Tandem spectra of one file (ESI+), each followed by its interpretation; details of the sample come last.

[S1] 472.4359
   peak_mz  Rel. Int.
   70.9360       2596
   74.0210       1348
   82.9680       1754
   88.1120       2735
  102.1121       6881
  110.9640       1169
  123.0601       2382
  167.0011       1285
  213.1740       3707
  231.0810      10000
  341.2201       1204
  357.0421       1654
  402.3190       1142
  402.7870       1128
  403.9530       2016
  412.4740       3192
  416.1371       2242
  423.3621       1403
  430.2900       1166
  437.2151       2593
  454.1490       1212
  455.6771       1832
Best ion formula, uncertain: C28H58NO4+. Retention 32.4 min.

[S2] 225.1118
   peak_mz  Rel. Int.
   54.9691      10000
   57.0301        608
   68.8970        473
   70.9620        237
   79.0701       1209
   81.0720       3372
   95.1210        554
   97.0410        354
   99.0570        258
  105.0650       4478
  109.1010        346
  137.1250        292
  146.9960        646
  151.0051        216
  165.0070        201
Best ion formula, uncertain: C12H17O4+. This scan alone may not settle the call. Much of the strong signal is not assigned to this ion. Retention 32.4 min.

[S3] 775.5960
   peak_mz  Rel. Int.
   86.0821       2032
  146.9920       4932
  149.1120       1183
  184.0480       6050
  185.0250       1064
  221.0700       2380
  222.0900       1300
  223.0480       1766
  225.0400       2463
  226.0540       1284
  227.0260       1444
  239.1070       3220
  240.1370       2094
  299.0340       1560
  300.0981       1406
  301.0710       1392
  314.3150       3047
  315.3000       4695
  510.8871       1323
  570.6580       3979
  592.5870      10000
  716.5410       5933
Likely the lipid PC 34:2 (C42H80NO8P, [M+NH4]+). Confidence 0.90. Retention 32.4 min.
Peak assignments: 315.3000 = C18H39N2O2+ | 301.0710 = C12H16NO6P+• | 300.0981 = C13H19NO5P+ | 240.1370 = C16H18NO+ | 223.0480 = C6H12N2O5P+ | 222.0900 = C15H12NO+ | 221.0700 = C14H9N2O+

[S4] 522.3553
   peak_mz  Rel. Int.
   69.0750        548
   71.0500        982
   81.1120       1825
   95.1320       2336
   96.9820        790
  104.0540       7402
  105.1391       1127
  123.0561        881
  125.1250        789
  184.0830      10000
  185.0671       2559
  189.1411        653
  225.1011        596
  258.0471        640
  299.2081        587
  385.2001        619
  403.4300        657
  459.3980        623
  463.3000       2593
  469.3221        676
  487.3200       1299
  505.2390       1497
Best ion formula, uncertain: C26H53NO7P+. This scan alone may not settle the call. Much of the strong signal is not assigned to this ion. Retention 32.4 min.

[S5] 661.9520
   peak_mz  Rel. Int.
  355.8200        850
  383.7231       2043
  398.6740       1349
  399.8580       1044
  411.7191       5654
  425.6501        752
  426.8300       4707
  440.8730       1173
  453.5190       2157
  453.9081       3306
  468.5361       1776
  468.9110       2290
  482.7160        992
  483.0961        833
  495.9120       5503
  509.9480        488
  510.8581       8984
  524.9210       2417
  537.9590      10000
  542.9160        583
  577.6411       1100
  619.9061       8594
Reads as inorganic or metal-containing ion. Confidence 0.65. Retention 32.4 min.

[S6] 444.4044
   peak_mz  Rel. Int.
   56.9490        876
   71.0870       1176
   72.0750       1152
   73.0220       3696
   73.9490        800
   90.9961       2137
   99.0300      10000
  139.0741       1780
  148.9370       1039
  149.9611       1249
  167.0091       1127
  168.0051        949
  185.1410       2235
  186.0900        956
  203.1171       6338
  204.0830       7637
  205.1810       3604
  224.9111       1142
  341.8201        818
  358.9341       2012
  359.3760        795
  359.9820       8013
Best ion formula, uncertain: C26H54NO4+. Much of the strong signal is not assigned to this ion. Retention 32.4 min.

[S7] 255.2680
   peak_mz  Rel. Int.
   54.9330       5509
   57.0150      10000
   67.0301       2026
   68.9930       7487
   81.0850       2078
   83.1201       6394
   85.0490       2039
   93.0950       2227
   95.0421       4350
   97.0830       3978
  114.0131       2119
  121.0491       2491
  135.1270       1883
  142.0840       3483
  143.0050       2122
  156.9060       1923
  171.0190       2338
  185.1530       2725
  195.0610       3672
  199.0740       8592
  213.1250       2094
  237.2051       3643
Unknown. Retention 32.4 min.

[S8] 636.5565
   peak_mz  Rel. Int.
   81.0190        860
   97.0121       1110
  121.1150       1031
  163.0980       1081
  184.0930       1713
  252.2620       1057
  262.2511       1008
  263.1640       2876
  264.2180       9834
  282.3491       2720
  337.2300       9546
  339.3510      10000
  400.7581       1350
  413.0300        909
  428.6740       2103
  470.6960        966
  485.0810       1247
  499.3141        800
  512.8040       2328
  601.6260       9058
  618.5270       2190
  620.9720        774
Best ion formula, uncertain: C37H75NNaO5+. Another ion of the same compound would help confirm this. Much of the strong signal is not assigned to this ion. Retention 32.4 min.

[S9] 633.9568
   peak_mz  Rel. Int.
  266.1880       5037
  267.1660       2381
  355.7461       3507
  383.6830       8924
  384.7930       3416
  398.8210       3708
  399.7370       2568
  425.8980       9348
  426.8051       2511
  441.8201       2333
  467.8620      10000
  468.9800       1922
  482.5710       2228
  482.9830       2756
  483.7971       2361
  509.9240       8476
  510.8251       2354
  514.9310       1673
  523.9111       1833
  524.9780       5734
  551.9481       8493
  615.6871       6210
Reads as inorganic or metal-containing ion. Confidence 0.65. Retention 32.4 min.

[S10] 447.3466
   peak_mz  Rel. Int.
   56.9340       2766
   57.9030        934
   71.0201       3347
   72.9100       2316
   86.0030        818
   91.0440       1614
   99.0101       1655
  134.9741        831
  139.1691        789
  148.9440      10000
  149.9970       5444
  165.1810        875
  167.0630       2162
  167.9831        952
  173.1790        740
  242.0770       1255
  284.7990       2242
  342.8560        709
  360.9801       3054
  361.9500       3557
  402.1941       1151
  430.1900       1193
Best ion formula, uncertain: C28H47O4+. Much of the strong signal is not assigned to this ion. Retention 32.4 min.

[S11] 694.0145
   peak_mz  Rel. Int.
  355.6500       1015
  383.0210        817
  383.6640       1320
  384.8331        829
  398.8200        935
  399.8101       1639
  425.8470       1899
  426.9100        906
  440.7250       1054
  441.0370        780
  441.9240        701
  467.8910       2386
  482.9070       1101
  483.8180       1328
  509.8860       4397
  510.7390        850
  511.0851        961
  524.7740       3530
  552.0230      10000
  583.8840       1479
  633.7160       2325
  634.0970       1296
Reads as inorganic or metal-containing ion. Confidence 0.65. Retention 32.4 min.

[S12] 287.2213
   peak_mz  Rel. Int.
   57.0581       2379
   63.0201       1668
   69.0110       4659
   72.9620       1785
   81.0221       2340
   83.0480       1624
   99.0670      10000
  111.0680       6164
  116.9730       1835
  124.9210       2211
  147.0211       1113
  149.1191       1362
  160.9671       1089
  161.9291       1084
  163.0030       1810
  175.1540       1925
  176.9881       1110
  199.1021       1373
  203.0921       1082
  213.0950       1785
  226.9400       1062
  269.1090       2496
Best ion formula, uncertain: C16H31O4+. This scan alone may not settle the call. Much of the strong signal is not assigned to this ion. Retention 32.4 min.

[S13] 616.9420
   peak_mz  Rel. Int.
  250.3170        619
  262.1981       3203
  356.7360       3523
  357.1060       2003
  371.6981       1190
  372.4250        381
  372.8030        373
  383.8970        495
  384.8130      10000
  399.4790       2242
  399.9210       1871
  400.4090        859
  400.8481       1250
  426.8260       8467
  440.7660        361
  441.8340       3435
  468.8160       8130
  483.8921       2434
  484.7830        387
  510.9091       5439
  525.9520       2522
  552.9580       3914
Reads as inorganic or metal-containing ion. Confidence 0.65. Retention 32.4 min.

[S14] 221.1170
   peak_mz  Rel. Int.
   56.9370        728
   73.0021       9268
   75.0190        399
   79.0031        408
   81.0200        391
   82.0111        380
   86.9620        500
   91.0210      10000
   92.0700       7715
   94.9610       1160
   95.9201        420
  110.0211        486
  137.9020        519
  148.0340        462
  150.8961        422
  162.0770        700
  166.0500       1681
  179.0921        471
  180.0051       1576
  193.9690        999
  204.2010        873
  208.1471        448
Not annotated. Retention 32.4 min.

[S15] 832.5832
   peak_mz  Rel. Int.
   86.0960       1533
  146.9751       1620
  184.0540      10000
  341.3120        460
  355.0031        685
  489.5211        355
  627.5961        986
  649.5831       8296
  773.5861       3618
Best ion formula, uncertain: C48H83NO8P+. This scan alone may not settle the call. Retention 32.4 min.

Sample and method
Species: Homo sapiens
Mass spectrometer: Orbitrap Eclipse
Method: MS/MS in quadrupole linear ion trap
Material: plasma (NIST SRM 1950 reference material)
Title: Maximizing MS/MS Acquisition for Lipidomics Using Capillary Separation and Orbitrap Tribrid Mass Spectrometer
